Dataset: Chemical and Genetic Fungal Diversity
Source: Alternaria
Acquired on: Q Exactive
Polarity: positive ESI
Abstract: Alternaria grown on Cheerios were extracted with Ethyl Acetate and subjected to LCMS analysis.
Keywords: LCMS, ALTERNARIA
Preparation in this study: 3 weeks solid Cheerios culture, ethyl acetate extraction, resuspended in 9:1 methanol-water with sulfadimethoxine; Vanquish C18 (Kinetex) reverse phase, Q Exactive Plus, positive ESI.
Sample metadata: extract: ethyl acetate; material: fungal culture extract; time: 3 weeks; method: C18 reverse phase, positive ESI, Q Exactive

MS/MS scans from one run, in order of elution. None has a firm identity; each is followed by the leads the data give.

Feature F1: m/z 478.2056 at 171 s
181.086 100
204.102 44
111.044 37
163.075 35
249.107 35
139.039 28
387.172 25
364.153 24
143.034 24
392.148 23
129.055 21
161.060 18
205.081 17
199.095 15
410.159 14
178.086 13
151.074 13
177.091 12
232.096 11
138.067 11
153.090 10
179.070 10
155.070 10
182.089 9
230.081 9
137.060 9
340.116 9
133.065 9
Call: Fragments with one fitting formula: 155.070 C8H11O3+, 143.034 C6H7O4+, 139.039 C7H7O3+, 129.055 C6H9O3+, 111.044 C6H7O2+. No confident formula. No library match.

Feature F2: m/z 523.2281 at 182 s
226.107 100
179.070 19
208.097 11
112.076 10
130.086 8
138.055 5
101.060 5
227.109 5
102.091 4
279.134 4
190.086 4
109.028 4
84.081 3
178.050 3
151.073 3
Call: Fragments with one fitting formula: 138.055 C7H8NO2+, 130.086 C6H12NO2+, 112.076 C6H10NO+, 101.060 C5H9O2+. Tentative formulas, best first: C25H35N2O10+ (score 0.36, explains 92%); C26H39N2O5S2+ (score 0.17, explains 97%). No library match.

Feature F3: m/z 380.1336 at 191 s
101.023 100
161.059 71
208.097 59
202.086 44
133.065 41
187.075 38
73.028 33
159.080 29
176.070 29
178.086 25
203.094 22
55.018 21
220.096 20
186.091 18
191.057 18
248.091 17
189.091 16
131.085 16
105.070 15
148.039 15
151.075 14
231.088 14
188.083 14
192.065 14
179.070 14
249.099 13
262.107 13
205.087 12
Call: Mass differences fit C5H8O4 to 248.091. C18H22NO8+; most likely C18H21NO8 as [M+H]+. No structure assigned.
Chance of each structure for C18H21NO8 [M+H]+: CCC=C1C=CC(=O)C(OC(=O)CCC(=O)O)C12C(=O)N(OC)C1(C)OC21 (in silico) 0.13; other 0.87

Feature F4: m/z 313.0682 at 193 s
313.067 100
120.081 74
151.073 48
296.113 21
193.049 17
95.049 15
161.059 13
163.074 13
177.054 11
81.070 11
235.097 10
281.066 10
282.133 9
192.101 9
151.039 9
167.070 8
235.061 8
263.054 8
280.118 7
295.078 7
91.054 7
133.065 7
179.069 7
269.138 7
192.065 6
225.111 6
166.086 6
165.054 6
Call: Fragments with one fitting formula: 167.070 C9H11O3+, 120.081 C8H10N+, 95.049 C6H7O+, 91.054 C7H7+, 81.070 C6H9+. No confident formula. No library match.

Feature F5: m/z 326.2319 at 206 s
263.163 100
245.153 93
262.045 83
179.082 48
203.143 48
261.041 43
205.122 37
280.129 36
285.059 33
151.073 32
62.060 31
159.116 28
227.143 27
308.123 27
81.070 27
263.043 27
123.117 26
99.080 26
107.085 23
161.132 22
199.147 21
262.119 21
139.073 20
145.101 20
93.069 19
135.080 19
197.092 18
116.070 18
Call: Fragments with one fitting formula: 123.117 C9H15+, 107.085 C8H11+, 99.080 C6H11O+, 81.070 C6H9+, 62.060 C2H8NO+. No confident formula. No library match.

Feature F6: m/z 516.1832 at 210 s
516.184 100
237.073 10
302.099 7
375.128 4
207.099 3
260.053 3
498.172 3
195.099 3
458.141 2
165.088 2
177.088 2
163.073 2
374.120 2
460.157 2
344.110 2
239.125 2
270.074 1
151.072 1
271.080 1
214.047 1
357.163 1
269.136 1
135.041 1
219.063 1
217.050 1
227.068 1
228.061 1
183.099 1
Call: Mass differences fit H2O to 498.172. Ion formula probably C24H31NNaO10+.

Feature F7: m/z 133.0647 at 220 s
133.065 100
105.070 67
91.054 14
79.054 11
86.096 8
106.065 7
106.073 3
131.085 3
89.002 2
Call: Mass differences fit CO to 105.070, C2H2O to 91.054. Fragments with one fitting formula: 105.070 C8H9+, 91.054 C7H7+, 86.096 C5H12N+, 79.054 C6H7+. No confident formula. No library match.

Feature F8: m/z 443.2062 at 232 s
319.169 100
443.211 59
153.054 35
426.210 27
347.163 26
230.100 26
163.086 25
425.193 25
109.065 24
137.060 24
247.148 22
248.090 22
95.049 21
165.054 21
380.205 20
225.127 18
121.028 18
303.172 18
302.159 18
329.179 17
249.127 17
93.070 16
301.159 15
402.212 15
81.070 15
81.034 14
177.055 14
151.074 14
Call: Fragments with one fitting formula: 153.054 C8H9O3+, 137.060 C8H9O2+, 109.065 C7H9O+, 95.049 C6H7O+, 93.070 C7H9+. No confident formula. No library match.

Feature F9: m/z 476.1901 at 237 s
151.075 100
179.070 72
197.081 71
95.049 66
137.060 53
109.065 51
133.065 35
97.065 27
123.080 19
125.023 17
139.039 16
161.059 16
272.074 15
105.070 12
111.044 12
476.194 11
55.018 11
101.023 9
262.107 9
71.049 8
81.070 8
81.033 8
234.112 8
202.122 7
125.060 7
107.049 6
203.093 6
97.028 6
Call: Ion formula probably C24H30NO9+.

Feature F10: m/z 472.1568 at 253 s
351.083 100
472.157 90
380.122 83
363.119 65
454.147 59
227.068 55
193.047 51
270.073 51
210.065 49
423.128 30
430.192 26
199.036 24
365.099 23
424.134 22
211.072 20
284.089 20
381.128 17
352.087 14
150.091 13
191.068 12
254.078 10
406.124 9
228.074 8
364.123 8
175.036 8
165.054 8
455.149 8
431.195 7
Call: Mass differences fit H2O to 454.147. Fragments with one fitting formula: 150.091 C9H12NO+. No confident formula. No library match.

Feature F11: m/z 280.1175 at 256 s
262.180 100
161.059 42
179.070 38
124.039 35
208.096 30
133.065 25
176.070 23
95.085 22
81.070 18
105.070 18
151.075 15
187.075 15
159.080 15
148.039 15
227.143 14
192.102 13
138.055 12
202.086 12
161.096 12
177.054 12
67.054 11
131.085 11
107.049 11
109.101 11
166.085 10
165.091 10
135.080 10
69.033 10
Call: Mass differences fit C5H7NO3 to 151.075. The ion is C14H18NO5+. A better scan would help confirm this.
Chance of each structure for C14H17NO5 [M+H]+: C=C1C(O)C2(C(=O)N1OC)C(=CCC)C=CC(=O)C2O 0.23; C=C1C2OC3(O)CC4OC3C2(C(=O)N1OC)C4C=CC 0.06; CCC=C1C=CC(=O)C(O)C12C(=O)N(OC)C1(C)OC21 0.04; other 0.67

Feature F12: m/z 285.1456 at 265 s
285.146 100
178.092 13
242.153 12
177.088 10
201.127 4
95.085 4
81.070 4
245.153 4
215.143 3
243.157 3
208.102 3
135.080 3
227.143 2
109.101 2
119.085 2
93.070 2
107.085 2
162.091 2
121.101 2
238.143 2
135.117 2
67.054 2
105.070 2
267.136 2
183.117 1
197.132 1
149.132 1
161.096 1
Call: Mass differences fit H2O to 267.136. C16H22NaO3+; most likely C16H22O3 as [M+Na]+. No structure assigned. This ion alone may not settle the call.

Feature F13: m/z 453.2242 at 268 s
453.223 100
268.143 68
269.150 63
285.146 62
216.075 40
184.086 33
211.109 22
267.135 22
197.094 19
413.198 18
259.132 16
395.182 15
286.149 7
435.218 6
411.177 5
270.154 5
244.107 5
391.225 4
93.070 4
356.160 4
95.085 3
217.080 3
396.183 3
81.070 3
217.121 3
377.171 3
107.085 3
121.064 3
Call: Fragments with one fitting formula: 95.085 C7H11+, 93.070 C7H9+. Tentative formulas, best first: C25H34NaO6+ (score 0.24, explains 86%). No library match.

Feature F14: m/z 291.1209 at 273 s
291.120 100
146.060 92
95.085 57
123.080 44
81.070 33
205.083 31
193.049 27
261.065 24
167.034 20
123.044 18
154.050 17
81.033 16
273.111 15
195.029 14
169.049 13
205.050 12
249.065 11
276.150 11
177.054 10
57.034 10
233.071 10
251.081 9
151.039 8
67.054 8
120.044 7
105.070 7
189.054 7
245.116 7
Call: Mass differences fit H2O to 273.111. Fragments with one fitting formula: 154.050 C7H8NO3+, 123.080 C8H11O+, 123.044 C7H7O2+, 95.085 C7H11+, 81.070 C6H9+. No confident formula. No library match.

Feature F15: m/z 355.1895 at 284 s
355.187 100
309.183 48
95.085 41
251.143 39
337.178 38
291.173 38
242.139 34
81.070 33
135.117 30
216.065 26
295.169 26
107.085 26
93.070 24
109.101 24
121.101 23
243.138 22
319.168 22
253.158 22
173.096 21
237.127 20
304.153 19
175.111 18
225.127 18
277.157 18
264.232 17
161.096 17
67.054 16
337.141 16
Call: Mass differences fit 2 H2O to 319.168, C2H4O2 to 295.169, CH2O2 + H2O to 291.173. Fragments with one fitting formula: 135.117 C10H15+, 107.085 C8H11+, 95.085 C7H11+, 93.070 C7H9+, 81.070 C6H9+. No confident formula. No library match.

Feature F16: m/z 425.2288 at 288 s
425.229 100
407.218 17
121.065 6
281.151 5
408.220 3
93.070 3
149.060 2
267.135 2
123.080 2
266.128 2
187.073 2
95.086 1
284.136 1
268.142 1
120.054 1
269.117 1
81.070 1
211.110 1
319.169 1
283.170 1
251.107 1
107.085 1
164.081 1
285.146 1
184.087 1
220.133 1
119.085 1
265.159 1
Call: Mass differences fit H2O to 407.218. Ion formula probably C24H34NaO5+.

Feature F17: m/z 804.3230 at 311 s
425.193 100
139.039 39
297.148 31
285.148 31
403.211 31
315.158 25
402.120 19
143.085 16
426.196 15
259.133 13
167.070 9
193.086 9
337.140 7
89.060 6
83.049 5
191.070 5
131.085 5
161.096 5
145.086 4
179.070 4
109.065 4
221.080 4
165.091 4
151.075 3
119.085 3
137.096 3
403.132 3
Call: Fragments with one fitting formula: 167.070 C9H11O3+, 143.085 C11H11+, 139.039 C7H7O3+, 89.060 C4H9O2+, 83.049 C5H7O+. No confident formula. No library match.

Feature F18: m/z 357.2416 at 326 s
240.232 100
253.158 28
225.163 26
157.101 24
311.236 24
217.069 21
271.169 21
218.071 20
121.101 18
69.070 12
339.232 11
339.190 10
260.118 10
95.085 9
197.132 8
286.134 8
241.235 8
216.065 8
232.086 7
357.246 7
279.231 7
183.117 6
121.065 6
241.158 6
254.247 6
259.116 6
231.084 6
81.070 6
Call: Mass differences fit H2O to 339.232, CH2O2 to 311.236. The ion is C23H33O3+.
Chance of each structure: Quinestradol, CC12CCC3c4ccc(OC5CCCC5)cc4CCC3C1CC(O)C2O as [M+H]+ 0.10; 16-Dehydropregnenolone acetate, CC(=O)OC1CCC2(C)C(=CCC3C2CCC2(C)C(C(C)=O)=CCC32)C1 as [M+H]+ 0.08; 21-acetoxypregnenolone, CC(=O)OCC(=O)C1CCC2C3CC=C4CC(O)CCC4(C)C3CCC12C as [M+H-H2O]+ 0.06; CC(=O)OC1CCCC2=CCC3C4CC=C(C(C)=O)C4(C)CCC3C21C as [M+H]+ 0.05; other 0.71

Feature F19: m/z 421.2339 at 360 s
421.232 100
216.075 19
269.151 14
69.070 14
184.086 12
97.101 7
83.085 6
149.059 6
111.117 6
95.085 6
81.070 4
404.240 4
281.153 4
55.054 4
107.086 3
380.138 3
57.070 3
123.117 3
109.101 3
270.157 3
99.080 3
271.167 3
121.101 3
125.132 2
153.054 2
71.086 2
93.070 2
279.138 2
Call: C25H34NaO4+; most likely C25H34O4 as [M+Na]+. No structure assigned. A better scan would help confirm this.
